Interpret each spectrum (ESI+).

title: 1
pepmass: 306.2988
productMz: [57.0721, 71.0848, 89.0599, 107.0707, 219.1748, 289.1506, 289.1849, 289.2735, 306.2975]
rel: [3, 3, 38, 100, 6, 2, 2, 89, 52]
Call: Fragments with one fitting formula: 107.0707 C4H11O3+, 89.0599 C4H9O2+. Elutes at 140 s.

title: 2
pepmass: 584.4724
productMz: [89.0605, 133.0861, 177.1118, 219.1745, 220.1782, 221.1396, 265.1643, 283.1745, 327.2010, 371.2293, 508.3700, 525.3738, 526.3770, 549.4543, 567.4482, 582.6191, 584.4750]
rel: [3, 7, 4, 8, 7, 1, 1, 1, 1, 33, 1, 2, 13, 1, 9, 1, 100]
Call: Tentatively CCCCCCCCCCCCCCOCCOCCOCCOCCOCCOCCOCCOCCO or a related isomer (C30H62O9, [M+NH4]+). Class: Organooxygen compounds. Elutes at 144 s.
Possible structures for C30H62O9 [M+NH4]+ (probability): 0.39 CCCCCCCCCCCCCCOCCOCCOCCOCCOCCOCCOCCOCCO; 0.05 CCCCCCCCCCCCC(C)OCCOCCOCCOCCOCCOCCOCCOCCO (in silico); 0.56 none of these
Peaks: 89.0605 C4H9O2+; 133.0861 C6H13O3+; 177.1118 C8H17O4+; 219.1745 C15H23O+; 327.2010 C14H31O8+; 371.2293 C16H35O9+; 567.4482 C30H63O9+; 584.4750 C30H66NO9+ (precursor)

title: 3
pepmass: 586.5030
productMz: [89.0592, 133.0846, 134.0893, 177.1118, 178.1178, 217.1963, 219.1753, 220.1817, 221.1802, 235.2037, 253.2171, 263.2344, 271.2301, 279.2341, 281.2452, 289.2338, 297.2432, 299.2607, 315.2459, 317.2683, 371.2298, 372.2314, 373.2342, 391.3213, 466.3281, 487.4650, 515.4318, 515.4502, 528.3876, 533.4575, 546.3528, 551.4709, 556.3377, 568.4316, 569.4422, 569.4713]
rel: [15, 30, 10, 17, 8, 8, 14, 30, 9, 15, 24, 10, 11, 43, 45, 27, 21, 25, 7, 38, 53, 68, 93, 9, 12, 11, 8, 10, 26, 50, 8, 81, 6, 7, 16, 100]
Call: Ion formula probably C34H68NO6+. The call may need more than this one scan. Elutes at 144 s.

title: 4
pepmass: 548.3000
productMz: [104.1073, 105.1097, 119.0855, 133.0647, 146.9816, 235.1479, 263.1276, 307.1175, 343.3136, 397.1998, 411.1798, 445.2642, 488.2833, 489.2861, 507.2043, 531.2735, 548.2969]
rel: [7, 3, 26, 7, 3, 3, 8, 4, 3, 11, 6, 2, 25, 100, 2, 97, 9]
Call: Neutral losses: NH3 to 531.2735. Fragments with one fitting formula: 119.0855 C9H11+, 104.1073 C5H14NO+. Elutes at 146 s.

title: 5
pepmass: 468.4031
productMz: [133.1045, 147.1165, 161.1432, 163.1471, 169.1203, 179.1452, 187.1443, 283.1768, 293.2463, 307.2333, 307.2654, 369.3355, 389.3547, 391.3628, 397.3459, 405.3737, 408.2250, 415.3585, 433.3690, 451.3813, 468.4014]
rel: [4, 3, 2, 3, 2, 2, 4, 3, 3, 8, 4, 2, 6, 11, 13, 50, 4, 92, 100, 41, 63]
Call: Candidate ion formulas, none certain: C28H54NO4+, score 0.40. Elutes at 148 s.

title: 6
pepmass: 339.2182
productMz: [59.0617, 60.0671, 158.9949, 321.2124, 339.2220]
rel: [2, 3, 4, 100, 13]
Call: Likely metal adduct ion. Elutes at 150 s.

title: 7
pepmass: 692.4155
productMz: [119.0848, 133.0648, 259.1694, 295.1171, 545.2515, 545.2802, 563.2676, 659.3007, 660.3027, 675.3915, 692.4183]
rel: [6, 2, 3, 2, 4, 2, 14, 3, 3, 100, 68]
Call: Neutral losses: NH3 to 675.3915. Fragments with one fitting formula: 119.0848 C9H11+. Elutes at 157 s.

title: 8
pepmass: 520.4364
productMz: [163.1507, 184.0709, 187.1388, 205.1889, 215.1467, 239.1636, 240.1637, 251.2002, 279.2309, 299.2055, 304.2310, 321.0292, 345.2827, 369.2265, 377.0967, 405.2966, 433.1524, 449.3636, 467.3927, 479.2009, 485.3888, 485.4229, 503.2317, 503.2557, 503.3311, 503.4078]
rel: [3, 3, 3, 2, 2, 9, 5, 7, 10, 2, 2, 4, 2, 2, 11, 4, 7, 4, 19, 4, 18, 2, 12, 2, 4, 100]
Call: Neutral losses: NH3 to 503.4078. Candidate ion formulas, none certain: C32H58NO4+, score 0.84. Top candidate: [M+NH4]+ of C32H54O4. Under C32H58NO4+: assigned ions: 503.4078 C32H55O4+, 449.3636 C28H49O4+, 279.2309 C18H31O2+, 251.2002 C16H27O2+, 239.1636 C14H23O3+. Elutes at 158 s.

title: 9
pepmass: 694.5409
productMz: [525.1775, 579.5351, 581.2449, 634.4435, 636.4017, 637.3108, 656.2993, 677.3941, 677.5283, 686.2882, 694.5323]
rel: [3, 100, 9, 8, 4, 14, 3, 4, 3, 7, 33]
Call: Composition C37H77NO8P+; not identified further. This scan alone may not settle the call. Elutes at 159 s.

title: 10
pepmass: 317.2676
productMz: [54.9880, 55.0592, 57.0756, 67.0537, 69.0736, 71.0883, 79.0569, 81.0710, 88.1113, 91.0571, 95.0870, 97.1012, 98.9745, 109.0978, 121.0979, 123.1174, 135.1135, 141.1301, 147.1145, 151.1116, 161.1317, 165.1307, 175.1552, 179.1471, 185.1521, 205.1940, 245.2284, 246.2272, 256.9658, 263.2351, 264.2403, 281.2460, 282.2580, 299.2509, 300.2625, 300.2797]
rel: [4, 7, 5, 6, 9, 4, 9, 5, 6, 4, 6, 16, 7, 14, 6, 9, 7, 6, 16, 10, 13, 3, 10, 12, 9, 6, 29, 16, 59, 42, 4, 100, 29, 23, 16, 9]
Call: Tentatively 9,10-Dihydroxystearic acid, CCCCCCCCC(O)C(O)CCCCCCCC(=O)O or a related isomer (C18H36O4, [M+H]+). Elutes at 168 s.

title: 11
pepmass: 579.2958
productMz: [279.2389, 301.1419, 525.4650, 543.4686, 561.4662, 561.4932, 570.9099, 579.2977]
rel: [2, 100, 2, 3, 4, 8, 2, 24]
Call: Candidate ion formulas, none certain: C34H43O8+, score 0.09. Elutes at 169 s.

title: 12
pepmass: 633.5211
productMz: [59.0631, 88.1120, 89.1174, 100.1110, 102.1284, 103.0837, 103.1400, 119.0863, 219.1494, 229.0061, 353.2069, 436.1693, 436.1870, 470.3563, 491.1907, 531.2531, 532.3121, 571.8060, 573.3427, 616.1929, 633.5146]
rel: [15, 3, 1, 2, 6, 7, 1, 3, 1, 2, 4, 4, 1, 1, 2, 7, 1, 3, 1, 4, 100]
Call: Fragments with one fitting formula: 119.0863 C9H11+, 102.1284 C6H16N+, 88.1120 C5H14N+. Elutes at 175 s.

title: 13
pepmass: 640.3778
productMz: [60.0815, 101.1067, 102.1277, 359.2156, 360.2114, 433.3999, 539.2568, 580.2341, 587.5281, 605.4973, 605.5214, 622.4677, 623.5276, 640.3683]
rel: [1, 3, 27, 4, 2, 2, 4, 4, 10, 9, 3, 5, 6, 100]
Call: Fragments with one fitting formula: 102.1277 C6H16N+, 101.1067 C5H13N2+. Elutes at 175 s.

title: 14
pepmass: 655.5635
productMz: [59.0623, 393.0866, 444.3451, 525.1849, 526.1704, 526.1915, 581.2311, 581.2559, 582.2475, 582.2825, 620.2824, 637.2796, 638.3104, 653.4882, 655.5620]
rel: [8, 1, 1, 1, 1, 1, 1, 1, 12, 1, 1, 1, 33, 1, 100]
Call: Composition C38H75N2O6+; not identified further. This ion alone may not settle the call. Elutes at 175 s.

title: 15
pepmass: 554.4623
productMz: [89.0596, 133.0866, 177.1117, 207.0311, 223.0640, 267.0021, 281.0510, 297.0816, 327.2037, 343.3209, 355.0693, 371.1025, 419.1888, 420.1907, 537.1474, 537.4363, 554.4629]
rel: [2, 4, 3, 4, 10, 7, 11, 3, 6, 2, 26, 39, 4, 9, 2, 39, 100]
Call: Neutral losses: NH3 to 537.4363. Fragments with one fitting formula: 133.0866 C6H13O3+, 89.0596 C4H9O2+. Elutes at 177 s.

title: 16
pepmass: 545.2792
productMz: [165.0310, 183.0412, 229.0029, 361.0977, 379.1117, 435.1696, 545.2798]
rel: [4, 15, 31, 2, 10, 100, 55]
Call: Candidate ion formulas, none certain: C32H43NaO4P+, score 0.08. Elutes at 179 s.

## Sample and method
Species: Homo sapiens
Study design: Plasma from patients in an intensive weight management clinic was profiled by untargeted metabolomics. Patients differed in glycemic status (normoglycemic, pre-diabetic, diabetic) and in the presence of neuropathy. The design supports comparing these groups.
Run details: method: reversed-phase LC-MS QTOF positive mode; neuropathy: no neuropathy; material: plasma; clinical group: Diabetic
Data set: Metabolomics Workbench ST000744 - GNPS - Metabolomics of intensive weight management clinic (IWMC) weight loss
